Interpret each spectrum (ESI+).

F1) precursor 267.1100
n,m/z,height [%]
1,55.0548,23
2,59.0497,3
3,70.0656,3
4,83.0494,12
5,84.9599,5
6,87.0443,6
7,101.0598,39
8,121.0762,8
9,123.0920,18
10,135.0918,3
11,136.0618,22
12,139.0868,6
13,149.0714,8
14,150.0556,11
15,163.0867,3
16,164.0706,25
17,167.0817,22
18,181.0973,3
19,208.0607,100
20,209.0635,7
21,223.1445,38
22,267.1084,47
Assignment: Tentative composition C11H20KN2O3+. This ion alone may not settle the call. Confidence 0.82. RT = 0.4 min.
Peak assignments: 267.1084 precursor; 167.0817 C8H11N2O2+; 164.0706 C9H10NO2+; 150.0556 C8H8NO2+; 149.0714 C8H9N2O+; 139.0868 C7H11N2O+; 123.0920 C7H11N2+; 121.0762 C7H9N2+; 101.0598 C5H9O2+; 87.0443 C4H7O2+; 83.0494 C5H7O+; 55.0548 C4H7+

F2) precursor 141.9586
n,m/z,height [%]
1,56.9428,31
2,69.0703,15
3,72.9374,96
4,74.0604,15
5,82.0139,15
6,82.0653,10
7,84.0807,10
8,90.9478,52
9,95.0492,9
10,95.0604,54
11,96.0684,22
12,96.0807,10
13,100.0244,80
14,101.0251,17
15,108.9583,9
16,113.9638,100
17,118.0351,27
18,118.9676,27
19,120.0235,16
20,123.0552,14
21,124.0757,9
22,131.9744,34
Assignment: Probably not a sample metabolite as such: iron adduct ion, FeC3H4NO2+. Confidence 0.96. RT = 0.4 min

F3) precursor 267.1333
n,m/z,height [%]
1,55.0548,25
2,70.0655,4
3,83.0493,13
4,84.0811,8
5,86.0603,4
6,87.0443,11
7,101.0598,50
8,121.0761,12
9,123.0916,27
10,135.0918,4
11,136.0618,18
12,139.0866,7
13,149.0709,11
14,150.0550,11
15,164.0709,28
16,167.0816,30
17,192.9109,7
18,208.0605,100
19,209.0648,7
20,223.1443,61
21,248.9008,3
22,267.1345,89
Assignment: Tentative composition C13H19N2O4+. This ion alone may not settle the call. Confidence 0.77. RT = 0.4 min.
Peak assignments: 267.1345 precursor; 223.1443 C12H19N2O2+ (loss of CO2); 208.0605 C10H10NO4+ (loss of C3H9N); 167.0816 C8H11N2O2+; 164.0709 C9H10NO2+; 150.0550 C8H8NO2+; 149.0709 C8H9N2O+; 139.0866 C7H11N2O+; 123.0916 C7H11N2+; 121.0761 C7H9N2+; 101.0598 C5H9O2+; 87.0443 C4H7O2+; 84.0811 C5H10N+; 83.0493 C5H7O+; 55.0548 C4H7+

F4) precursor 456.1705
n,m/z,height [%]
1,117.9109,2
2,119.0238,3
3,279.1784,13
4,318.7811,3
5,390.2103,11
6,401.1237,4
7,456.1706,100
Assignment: C17H31N5NaO4S2+; most likely C17H31N5O4S2 as [M+Na]+. No structure assigned. This ion alone may not settle the call. Confidence 0.81. RT = 0.4 min.
Peak assignments: 456.1706 precursor; 390.2103 C17H29N5NaO4+ (loss of H2S2); 279.1784 C12H24N4NaO2+

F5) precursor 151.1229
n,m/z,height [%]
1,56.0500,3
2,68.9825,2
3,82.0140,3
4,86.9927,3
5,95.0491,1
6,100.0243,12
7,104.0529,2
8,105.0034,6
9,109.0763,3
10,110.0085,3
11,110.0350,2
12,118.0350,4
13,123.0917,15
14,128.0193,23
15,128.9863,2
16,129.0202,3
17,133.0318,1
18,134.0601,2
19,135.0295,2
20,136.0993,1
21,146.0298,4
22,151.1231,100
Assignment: Composition C9H15N2+; not identified further. A better scan would help confirm this. RT = 0.4 min

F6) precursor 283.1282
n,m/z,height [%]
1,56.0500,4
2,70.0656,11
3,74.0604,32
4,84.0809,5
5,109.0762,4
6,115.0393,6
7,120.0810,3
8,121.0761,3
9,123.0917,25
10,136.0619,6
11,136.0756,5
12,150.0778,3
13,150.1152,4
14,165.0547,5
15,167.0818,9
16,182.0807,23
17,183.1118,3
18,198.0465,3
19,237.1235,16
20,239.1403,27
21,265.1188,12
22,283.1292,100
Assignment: Likely Thr-Tyr, CC(O)C(N)C(=O)NC(Cc1ccc(O)cc1)C(=O)O or a close isomer (C13H18N2O5, [M+H]+). Confidence 0.75. RT = 0.4 min.
Peak assignments: 283.1292 precursor; 265.1188 C13H17N2O4+ (loss of H2O); 237.1235 C12H17N2O3+ (loss of CH2O2); 182.0807 C9H12NO3+; 167.0818 C8H11N2O2+; 165.0547 C9H9O3+; 150.1152 C9H14N2+•; 136.0756 C8H10NO+; 123.0917 C7H11N2+; 121.0761 C7H9N2+; 120.0810 C8H10N+; 115.0393 C5H7O3+; 109.0762 C6H9N2+; 84.0809 C5H10N+; 74.0604 C3H8NO+; 70.0656 C4H8N+; 56.0500 C3H6N+
Structure candidates for C13H18N2O5 [M+H]+, most likely first: Thr-Tyr, CC(O)C(N)C(=O)NC(Cc1ccc(O)cc1)C(=O)O: 0.75; not listed: 0.25

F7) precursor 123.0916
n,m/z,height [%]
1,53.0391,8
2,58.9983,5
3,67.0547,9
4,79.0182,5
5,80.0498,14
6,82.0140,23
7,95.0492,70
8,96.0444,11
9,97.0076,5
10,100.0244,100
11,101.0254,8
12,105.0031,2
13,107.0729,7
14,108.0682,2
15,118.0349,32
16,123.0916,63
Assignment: Tentative composition C7H11N2+. A better scan would help confirm this. RT = 0.4 min

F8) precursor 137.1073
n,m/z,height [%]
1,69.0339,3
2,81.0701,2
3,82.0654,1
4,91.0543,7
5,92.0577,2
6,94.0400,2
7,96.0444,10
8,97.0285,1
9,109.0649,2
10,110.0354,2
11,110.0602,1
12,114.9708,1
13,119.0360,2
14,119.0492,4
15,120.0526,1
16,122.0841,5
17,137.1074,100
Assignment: C8H13N2+; most likely C8H12N2 as [M+H]+. No structure assigned. RT = 0.4 min

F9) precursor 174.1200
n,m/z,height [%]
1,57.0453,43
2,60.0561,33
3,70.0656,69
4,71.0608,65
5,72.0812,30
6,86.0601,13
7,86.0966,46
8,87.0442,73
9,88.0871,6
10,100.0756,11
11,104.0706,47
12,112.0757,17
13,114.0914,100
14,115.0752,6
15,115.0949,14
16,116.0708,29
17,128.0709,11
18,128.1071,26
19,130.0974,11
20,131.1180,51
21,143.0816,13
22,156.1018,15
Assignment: No confident match or formula. RT = 0.4 min

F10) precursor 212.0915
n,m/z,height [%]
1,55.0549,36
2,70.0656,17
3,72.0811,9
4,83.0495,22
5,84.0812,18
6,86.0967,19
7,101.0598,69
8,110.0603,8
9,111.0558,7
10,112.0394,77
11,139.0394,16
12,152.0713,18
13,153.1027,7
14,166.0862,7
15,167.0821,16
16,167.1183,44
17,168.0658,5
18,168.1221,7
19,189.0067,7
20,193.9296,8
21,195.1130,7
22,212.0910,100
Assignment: C10H14NO4+; most likely C10H13NO4 as [M+H]+. No structure assigned. Confidence 0.82. RT = 0.4 min.
Peak assignments: 212.0910 precursor; 168.0658 C8H10NO3+ (loss of C2H4O); 166.0862 C9H12NO2+ (loss of CH2O2); 152.0713 C8H10NO2+ (loss of C2H4O2); 139.0394 C7H7O3+ (loss of C3H7NO); 112.0394 C5H6NO2+; 110.0603 C6H8NO+; 101.0598 C5H9O2+; 84.0812 C5H10N+; 83.0495 C5H7O+; 72.0811 C4H10N+; 70.0656 C4H8N+; 55.0549 C4H7+

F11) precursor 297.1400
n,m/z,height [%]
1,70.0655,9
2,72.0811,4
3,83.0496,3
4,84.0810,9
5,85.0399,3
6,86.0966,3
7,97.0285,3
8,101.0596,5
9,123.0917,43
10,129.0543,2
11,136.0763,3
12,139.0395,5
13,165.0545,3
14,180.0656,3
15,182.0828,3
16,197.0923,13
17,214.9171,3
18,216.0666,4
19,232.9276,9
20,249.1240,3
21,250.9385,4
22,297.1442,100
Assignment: Fragments with one fitting formula: 136.0763 C8H10NO+, 97.0285 C5H5O2+, 86.0966 C5H12N+, 85.0399 C3H5N2O+, 84.0810 C5H10N+, 83.0496 C5H7O+, 72.0811 C4H10N+, 70.0655 C4H8N+. Possible markers: 84.0810 (lysine or pipecolate immonium), 70.0655 (proline immonium). RT = 0.5 min

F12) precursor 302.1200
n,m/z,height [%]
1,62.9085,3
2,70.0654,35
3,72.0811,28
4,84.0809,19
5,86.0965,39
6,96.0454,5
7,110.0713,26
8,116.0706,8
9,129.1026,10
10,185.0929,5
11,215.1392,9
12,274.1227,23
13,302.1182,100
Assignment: Ranked ion formulas (unconfirmed): C17H20NO2S+ (score 0.20, explains 52%). Fragments with one fitting formula: 116.0706 C5H10NO2+, 86.0965 C5H12N+, 84.0809 C5H10N+, 72.0811 C4H10N+, 70.0654 C4H8N+. Possible markers: 86.0965 (leucine or isoleucine immonium), 84.0809 (lysine or pipecolate immonium), 70.0654 (proline immonium). RT = 0.5 min

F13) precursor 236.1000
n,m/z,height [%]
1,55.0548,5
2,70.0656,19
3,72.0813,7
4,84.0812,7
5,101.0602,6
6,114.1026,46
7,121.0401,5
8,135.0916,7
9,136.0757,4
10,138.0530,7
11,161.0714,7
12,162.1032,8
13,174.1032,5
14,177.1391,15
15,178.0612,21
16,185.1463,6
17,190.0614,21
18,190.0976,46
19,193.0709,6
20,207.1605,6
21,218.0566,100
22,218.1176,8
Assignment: Fragments with one fitting formula: 135.0916 C8H11N2+, 114.1026 C5H12N3+, 101.0602 C5H9O2+, 84.0812 C5H10N+, 72.0813 C4H10N+, 70.0656 C4H8N+, 55.0548 C4H7+. Possible markers: 70.0656 (proline immonium). RT = 0.5 min

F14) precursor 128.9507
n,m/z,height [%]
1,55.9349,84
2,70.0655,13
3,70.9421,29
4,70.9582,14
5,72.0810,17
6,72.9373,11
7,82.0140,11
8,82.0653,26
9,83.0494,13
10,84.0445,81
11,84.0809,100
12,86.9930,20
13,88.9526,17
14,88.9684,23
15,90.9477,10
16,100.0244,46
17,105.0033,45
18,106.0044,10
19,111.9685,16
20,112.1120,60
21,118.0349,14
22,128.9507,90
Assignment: Probably not a sample metabolite as such: iron adduct ion, FeC2H3NO2+. A better scan would help confirm this. Confidence 0.95. RT = 0.5 min

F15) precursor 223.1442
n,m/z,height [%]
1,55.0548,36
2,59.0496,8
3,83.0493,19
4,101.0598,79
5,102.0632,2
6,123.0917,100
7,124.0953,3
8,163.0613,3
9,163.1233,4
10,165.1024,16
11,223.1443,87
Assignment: Tentative composition C12H19N2O2+. Confidence 0.84. RT = 0.5 min.
Peak assignments: 223.1443 precursor; 165.1024 C9H13N2O+ (loss of C3H6O); 123.0917 C7H11N2+; 101.0598 C5H9O2+; 83.0493 C5H7O+; 59.0496 C3H7O+; 55.0548 C4H7+

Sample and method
Source: Rattus norvegicus
Acquired on: Q Exactive
Preparation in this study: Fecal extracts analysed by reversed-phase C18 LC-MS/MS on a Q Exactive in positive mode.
Sample: treatment: control diet; setting: chronic disruption of rhythms; material: feces
Study: ONR Primary - Rat - fecal
Tags: ONR, Stool, metabolomics, sleep, GNPS
